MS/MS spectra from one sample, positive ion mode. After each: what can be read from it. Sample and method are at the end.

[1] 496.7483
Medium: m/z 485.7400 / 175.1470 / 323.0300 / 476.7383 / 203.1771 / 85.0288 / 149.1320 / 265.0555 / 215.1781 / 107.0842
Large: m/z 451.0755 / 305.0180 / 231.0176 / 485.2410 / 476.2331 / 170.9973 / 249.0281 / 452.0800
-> Small ions: 149.1320 C11H17+, 85.0288 C4H5O2+. Observed at 352 s.

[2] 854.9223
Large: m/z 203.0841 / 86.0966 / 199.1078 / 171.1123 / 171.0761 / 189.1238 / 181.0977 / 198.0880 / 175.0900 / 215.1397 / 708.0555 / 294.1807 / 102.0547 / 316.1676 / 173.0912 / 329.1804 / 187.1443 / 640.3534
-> Small ions: 171.0761 C7H11N2O3+, 102.0547 C4H8NO2+, 86.0966 C5H12N+. Commonly read as 86.0966 (leucine or isoleucine immonium), though other structures fit. Observed at 291 s.

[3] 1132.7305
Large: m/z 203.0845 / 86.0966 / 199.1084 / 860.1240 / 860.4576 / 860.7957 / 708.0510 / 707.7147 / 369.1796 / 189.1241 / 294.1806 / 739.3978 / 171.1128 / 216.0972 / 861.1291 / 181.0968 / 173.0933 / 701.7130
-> Small ions: 171.1128 C8H15N2O2+, 86.0966 C5H12N+. Commonly read as 86.0966 (leucine or isoleucine immonium), though other structures fit. Observed at 291 s.

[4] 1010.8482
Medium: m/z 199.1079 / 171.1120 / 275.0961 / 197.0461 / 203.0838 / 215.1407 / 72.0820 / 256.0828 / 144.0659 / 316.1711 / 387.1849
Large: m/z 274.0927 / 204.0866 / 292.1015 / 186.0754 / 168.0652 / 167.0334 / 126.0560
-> Small ions: 168.0652 C8H10NO3+, 144.0659 C6H10NO3+. Observed at 285 s.

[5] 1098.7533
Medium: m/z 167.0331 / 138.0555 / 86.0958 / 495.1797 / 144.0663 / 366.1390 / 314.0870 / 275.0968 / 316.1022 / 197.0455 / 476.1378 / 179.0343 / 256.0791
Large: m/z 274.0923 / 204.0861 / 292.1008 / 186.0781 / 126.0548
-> Small ions: 138.0555 C7H8NO2+, 126.0548 C6H8NO2+, 86.0958 C5H12N+. Commonly read as 86.0958 (leucine or isoleucine immonium), though other structures fit. Observed at 266 s.

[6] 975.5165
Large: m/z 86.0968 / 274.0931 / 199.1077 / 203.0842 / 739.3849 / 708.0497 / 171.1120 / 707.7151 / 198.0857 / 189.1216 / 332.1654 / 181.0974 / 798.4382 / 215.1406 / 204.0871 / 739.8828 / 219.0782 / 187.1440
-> Small ions: 86.0968 C5H12N+. Commonly read as 86.0968 (leucine or isoleucine immonium), though other structures fit. Observed at 288 s.

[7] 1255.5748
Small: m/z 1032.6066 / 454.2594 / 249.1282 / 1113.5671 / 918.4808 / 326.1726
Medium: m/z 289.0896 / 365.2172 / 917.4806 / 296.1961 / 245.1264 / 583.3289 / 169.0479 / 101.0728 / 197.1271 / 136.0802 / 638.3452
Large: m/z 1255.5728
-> Composition C59H92NaO27+; not identified further. Another ion of the same compound would help confirm this. Observed at 311 s.

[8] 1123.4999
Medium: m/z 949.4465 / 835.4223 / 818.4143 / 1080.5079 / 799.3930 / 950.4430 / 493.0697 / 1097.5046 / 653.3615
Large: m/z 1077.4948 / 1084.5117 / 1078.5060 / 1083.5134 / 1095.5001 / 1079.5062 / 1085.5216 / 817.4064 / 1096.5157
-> Losses from the precursor: CO2 to 1079.5062, CH2O2 to 1077.4948. Observed at 370 s.

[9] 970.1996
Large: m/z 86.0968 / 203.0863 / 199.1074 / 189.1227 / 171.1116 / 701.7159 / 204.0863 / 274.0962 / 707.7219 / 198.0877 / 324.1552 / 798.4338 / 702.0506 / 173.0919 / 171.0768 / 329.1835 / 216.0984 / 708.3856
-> Small ions: 173.0919 C7H13N2O3+, 86.0968 C5H12N+. Commonly read as 86.0968 (leucine or isoleucine immonium), though other structures fit. Observed at 276 s.

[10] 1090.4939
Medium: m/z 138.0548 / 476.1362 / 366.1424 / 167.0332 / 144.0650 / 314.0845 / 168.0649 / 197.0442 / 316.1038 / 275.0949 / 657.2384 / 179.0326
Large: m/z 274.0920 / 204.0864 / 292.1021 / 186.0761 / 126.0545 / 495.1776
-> Small ions: 144.0650 C6H10NO3+, 138.0548 C7H8NO2+. Observed at 262 s.

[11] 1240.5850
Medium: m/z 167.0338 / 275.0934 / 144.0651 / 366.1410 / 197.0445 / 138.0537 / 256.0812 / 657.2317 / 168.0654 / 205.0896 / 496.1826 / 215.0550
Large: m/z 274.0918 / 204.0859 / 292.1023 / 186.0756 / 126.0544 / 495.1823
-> Assigned ions: 204.0859 C8H14NO5+, 186.0756 C8H12NO4+, 126.0544 C6H8NO2+. Tentative composition C61H82N11O17+. Observed at 264 s.

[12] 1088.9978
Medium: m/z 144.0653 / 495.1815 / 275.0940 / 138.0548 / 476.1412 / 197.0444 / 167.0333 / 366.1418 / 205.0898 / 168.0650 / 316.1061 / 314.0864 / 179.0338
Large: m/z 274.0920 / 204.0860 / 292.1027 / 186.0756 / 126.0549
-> Small ions: 144.0653 C6H10NO3+, 138.0548 C7H8NO2+, 126.0549 C6H8NO2+. Observed at 262 s.

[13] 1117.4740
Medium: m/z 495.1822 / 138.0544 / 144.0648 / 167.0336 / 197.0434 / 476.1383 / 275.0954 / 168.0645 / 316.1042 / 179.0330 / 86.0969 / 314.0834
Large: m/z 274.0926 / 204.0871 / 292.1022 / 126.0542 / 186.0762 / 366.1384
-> Small ions: 144.0648 C6H10NO3+, 86.0969 C5H12N+. Observed at 262 s.

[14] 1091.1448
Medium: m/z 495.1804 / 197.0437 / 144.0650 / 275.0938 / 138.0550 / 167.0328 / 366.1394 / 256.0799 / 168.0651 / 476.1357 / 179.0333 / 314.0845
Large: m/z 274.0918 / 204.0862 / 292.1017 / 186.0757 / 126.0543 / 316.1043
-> Small ions: 168.0651 C8H10NO3+, 144.0650 C6H10NO3+, 138.0550 C7H8NO2+. Observed at 265 s.

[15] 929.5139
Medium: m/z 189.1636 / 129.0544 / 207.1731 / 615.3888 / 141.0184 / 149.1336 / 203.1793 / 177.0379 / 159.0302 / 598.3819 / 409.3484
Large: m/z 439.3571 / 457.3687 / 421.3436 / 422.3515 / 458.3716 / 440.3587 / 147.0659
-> Ion C47H77O18+, likely [M+H]+ of C47H76O18; structure open. Class: Prenol lipids. Observed at 302 s.
Ranked candidates for C47H76O18 [M+H]+: CC1OC(OC2C(OC3C(OC4CCC5(C)C(CCC6(C)C5CC=C5C7CC(C)(CO)CC(O)C7(C)CCC56C)C4(C)CO)OC(C(=O)O)C(O)C3O)OCC(O)C2O)C(O)C(O)C1O 28%; CC1OC(OC2C(OC3C(OC4CCC5(C)C(CCC6(C)C5CC=C5C7CC(C)(C)C(O)C(O)C7(C)CCC56C)C4(C)CO)OC(C(=O)O)C(O)C3O)OCC(O)C2O)C(O)C(O)C1O 3%; something else 69%

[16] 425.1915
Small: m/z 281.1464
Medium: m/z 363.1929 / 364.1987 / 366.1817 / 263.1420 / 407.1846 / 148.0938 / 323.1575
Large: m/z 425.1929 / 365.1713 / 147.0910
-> Losses from the precursor: C2H4O2 to 365.1713. Small ions: 147.0910 C9H11N2+. Observed at 203 s.

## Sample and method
Source given for the study: food metagenome
Acquired on: maXis
Method: C18 RP-UHPLC maXis positive
Material: corn-soy-whey blend
Extract: methanol
Project: Peanut powders and RUSF
